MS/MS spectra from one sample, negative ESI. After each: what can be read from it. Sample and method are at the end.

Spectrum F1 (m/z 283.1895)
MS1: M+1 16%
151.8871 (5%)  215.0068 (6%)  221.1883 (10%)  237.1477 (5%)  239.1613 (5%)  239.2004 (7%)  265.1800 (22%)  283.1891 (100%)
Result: Ion C16H27O4-, likely [M-H]- of C16H28O4; structure open. Retention time: 16.6 min. Collision energy 25.

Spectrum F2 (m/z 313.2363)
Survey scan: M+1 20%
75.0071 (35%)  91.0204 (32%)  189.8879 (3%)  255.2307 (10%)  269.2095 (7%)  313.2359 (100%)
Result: Best ion formula, uncertain: C18H33O4-. A better scan would help confirm this. Retention time: 16.6 min. Collision energy 25.

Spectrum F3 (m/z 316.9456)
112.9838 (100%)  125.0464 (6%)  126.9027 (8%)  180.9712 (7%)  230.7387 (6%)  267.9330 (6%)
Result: Likely salt cluster ion: C5HO6F6Na2-. (p = 0.89) The spectrum may be mixed. Retention time: 16.6 min. Collision energy 25.

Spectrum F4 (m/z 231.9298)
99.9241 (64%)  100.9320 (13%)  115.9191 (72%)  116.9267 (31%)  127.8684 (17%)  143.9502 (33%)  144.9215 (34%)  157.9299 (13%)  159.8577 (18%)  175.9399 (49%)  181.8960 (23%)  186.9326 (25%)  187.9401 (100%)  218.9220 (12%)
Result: Reads as inorganic or metal-containing ion. (p = 0.80). Retention time: 16.6 min. Collision energy 25.

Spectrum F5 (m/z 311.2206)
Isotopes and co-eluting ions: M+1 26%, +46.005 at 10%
174.9540 (21%)  237.1795 (3%)  293.2098 (27%)[C18H29O3- (loss of H2O)]  302.1351 (3%)  311.2206 (100%)[C18H31O4- precursor]
Result: Ion C18H31O4-, likely [M-H]- of C18H32O4; structure open. (p = 0.84). Retention time: 16.5 min. Collision energy 25.

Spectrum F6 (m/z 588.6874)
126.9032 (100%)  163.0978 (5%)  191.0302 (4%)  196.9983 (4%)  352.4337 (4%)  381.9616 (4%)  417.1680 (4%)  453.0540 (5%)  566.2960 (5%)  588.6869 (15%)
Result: Reads as inorganic or metal-containing ion. A better scan would help confirm this. (p = 0.78). Retention time: 16.5 min. Collision energy 25.

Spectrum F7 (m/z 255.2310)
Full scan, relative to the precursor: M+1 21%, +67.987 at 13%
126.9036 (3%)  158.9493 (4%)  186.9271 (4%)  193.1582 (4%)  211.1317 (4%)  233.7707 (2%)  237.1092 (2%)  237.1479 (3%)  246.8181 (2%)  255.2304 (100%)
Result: Best ion formula, uncertain: C16H31O2-. A better scan would help confirm this. Retention time: 16.6 min. Collision energy 25.

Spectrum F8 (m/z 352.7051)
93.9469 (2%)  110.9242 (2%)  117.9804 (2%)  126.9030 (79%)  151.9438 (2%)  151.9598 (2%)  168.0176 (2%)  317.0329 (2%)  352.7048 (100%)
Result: Reads as inorganic or metal-containing ion. (p = 0.65). Retention time: 16.6 min. Collision energy 25.

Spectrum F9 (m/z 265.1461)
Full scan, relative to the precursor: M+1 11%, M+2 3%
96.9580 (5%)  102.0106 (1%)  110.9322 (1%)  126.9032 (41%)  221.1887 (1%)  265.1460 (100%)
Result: Best ion formula, uncertain: C12H25O4S-. A better scan would help confirm this. Retention time: 16.5 min. Collision energy 25.

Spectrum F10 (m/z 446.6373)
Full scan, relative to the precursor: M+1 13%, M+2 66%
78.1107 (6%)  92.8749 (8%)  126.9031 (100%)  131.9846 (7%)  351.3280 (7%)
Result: Reads as inorganic or metal-containing ion. (p = 0.65). Retention time: 16.6 min. Collision energy 25.

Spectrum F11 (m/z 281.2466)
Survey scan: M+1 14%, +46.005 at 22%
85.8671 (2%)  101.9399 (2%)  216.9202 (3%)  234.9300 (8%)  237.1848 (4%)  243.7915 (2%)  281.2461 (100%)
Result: Best ion formula, uncertain: C18H33O2-. A better scan would help confirm this. Retention time: 16.6 min. Collision energy 25.

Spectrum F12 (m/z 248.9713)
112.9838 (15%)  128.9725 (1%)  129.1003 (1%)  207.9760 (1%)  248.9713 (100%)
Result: Reads as inorganic or metal-containing ion. (p = 0.65). Retention time: 16.6 min. Collision energy 25.

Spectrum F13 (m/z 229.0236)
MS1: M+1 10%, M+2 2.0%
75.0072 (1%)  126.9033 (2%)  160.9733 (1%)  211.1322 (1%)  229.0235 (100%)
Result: Reads as inorganic or metal-containing ion. A better scan would help confirm this. (p = 0.78). Retention time: 16.6 min. Collision energy 25.

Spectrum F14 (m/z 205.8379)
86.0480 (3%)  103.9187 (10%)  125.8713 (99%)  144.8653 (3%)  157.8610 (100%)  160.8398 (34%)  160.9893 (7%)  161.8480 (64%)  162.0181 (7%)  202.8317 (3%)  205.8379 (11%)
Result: Reads as inorganic or metal-containing ion. (p = 0.80). Retention time: 16.6 min. Collision energy 25.

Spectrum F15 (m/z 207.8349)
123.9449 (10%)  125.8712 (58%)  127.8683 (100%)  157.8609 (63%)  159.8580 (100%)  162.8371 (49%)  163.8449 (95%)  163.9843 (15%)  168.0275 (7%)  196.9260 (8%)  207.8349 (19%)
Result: Reads as inorganic or metal-containing ion. (p = 0.80). Retention time: 16.6 min. Collision energy 25.

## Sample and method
MS platform: Thermo Q Exactive Plus Orbitrap
Preparation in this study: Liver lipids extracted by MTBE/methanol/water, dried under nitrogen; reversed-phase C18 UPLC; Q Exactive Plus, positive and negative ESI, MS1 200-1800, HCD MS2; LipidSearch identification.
Method: negative mode, reversed phase C18
Run type: pooled QC
This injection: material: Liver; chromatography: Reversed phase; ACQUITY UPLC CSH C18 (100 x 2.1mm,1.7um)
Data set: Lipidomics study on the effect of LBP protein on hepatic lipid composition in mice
